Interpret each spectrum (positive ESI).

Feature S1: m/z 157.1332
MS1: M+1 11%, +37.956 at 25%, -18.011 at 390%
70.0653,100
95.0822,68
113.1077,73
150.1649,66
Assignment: Peaks explained: 113.1077 C6H13N2+, 70.0653 C4H8N+. C8H17N2O+; most likely C8H16N2O as [M+H]+. No structure assigned. (p = 0.76). It comes off at 9.3 min. Collision energy 50.

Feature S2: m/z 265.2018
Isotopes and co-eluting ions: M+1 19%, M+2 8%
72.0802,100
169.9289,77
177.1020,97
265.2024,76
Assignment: Fragment formulas: 177.1020 C10H13N2O+, 72.0802 C4H10N+. Ion formula probably C14H25N4O+. (p = 0.52). It comes off at 9.3 min. Collision energy 50.
Candidates for C14H24N4O [M+H]+, with the chance of each: 10% NCCCCNCCCNC(=O)c1ccccc1N (in silico); 90% other

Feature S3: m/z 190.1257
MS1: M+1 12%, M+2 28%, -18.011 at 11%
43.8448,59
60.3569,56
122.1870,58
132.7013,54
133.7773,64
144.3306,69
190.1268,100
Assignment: Ion formula C9H20NOS+; adduct and structure open. This scan alone may not settle the call. Much of the strong signal is not assigned to this ion. It comes off at 9.3 min. Collision energy 50.

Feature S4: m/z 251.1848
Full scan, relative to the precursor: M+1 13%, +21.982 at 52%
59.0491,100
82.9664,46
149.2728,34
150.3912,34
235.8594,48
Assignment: Ion formula C12H27O5+; adduct and structure open. Much of the strong signal is not assigned to this ion. It comes off at 9.3 min. Collision energy 50.

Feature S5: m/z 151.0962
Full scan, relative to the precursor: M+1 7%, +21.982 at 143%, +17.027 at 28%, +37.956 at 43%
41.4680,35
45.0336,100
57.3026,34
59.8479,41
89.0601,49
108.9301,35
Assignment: Peaks explained: 89.0601 C4H9O2+, 45.0336 C2H5O+. C6H15O4+; most likely C6H14O4 as [M+H]+. No structure assigned. (p = 0.83). It comes off at 9.3 min. Collision energy 50.
Candidates for C6H14O4 [M+H]+, with the chance of each: 41% Triethylene glycol, OCCOCCOCCO; 59% other

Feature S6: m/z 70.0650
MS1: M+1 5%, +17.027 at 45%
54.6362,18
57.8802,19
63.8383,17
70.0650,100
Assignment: Ion formula C4H8N+; adduct and structure open. May be an in-source fragment. It comes off at 9.3 min. Collision energy 50.

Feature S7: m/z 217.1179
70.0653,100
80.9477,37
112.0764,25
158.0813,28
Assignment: Fragments: 158.0813 C7H12NO3+, 112.0764 C6H10NO+, 70.0653 C4H8N+. C9H17N2O4+; most likely C9H16N2O4 as [M+H]+. No structure assigned. (p = 0.86) The spectrum may be mixed. It comes off at 9.3 min. Collision energy 50.
Candidates for C9H16N2O4 [M+H]+, with the chance of each: 37% 2,5-Bis(acetylamino)pentanoic acid, CC(=O)NCCCC(NC(C)=O)C(=O)O; 63% other

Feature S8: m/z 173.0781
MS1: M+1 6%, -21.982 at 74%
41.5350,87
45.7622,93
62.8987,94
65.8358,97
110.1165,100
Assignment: Ion formula probably C6H14NaO4+. Another ion of the same compound would help confirm this. Much of the strong signal is not assigned to this ion. It comes off at 9.3 min. Collision energy 50.

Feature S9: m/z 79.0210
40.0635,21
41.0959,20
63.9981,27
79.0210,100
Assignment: Ion formula C2H7OS+; adduct and structure open. This scan alone may not settle the call. It comes off at 9.3 min. Collision energy 50.

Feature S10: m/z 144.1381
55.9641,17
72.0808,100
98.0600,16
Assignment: C8H18NO+; most likely C8H17NO as [M+H]+. No structure assigned. (p = 0.79) The spectrum may be mixed. It comes off at 9.3 min. Collision energy 50.

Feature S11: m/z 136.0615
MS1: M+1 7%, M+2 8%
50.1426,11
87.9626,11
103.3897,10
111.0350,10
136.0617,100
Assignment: Ion formula C5H6N5+; adduct and structure open. This scan alone may not settle the call. It comes off at 9.3 min. Collision energy 50.

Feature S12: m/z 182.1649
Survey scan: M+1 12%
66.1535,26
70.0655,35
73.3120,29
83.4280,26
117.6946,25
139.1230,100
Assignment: C10H20N3+; most likely C10H19N3 as [M+H]+. No structure assigned. This scan alone may not settle the call. (p = 0.82). It comes off at 9.3 min. Collision energy 50.

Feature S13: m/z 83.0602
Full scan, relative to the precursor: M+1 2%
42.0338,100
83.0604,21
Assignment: Ion formula C4H7N2+; adduct and structure open. This scan alone may not settle the call. (p = 0.97). It comes off at 9.3 min. Collision energy 50.

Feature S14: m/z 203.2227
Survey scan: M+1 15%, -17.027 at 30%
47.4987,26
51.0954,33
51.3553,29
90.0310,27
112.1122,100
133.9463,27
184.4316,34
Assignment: Ion formula probably C10H27N4+. Much of the strong signal is not assigned to this ion. It comes off at 9.3 min. Collision energy 50.

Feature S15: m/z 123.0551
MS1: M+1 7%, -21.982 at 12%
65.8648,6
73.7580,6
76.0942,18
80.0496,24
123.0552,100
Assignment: Mass differences fit HNCO to 80.0496. Ion formula C6H7N2O+; adduct and structure open. This scan alone may not settle the call. It comes off at 9.3 min. Collision energy 50.

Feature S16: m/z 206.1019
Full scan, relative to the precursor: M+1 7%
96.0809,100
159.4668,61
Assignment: C8H16NO5+; most likely C8H15NO5 as [M+H]+. No structure assigned. This scan alone may not settle the call. (p = 0.78). It comes off at 9.3 min. Collision energy 50.
Candidates for C8H15NO5 [M+H]+, with the chance of each: 13% 2-(Acetylamino)-2,6-Dideoxy-Alpha-Galactopyranose, CC(=O)NC1C(O)OC(C)C(O)C1O; 87% other

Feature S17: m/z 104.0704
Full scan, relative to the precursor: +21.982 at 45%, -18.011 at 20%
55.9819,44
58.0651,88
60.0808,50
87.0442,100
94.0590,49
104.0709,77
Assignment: Mass differences fit NH3 to 87.0442, CO2 to 60.0808, CH2O2 to 58.0651. Fragment formulas: 87.0442 C4H7O2+, 58.0651 C3H8N+. Ion formula C4H10NO2+; adduct and structure open. (p = 1.00). It comes off at 9.3 min. Collision energy 50.
Candidates, with the chance of each: 30% gamma-Butyrolactone, O=C1CCCO1 as [M+NH4]+; 6% Methyl L-alaninate, COC(=O)C(C)N as [M+H]+; 64% other

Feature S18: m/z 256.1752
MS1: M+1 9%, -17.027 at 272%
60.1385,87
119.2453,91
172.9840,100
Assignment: Ion formula C10H26NO6+; adduct and structure open. Another ion of the same compound would help confirm this. Much of the strong signal is not assigned to this ion. It comes off at 9.4 min. Collision energy 50.

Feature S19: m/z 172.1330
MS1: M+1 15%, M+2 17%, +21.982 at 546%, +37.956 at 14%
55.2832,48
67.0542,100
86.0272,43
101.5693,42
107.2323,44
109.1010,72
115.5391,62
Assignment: Assigned ions: 109.1010 C8H13+, 67.0542 C5H7+. Ion formula C9H18NO2+; adduct and structure open. Much of the strong signal is not assigned to this ion. It comes off at 9.4 min. Collision energy 50.

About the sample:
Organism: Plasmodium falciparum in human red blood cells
MS platform: Thermo Orbitrap Exploris 240
Material: red blood cells
Time: 8 h
Dose: 41 µM
Strain: PfD7-GFP
Health: infected
This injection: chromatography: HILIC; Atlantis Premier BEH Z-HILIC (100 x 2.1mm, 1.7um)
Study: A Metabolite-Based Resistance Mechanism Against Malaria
